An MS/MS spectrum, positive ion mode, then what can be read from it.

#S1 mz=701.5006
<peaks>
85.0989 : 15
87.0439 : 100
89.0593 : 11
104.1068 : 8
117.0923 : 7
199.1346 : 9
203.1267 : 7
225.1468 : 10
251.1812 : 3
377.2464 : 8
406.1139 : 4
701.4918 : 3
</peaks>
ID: By mass alone: 104.1068 C5H14NO+, 89.0593 C4H9O2+, 87.0439 C4H7O2+. No formula scored well. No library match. Retention 2.9 min.

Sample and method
Instrument: 6560 Q-TOF LC/MS
Study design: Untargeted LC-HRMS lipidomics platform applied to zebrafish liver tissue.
Run type: pooled QC
Study: Lipidomics of zebrafish liver tissues
Keywords: lipidomics
Repository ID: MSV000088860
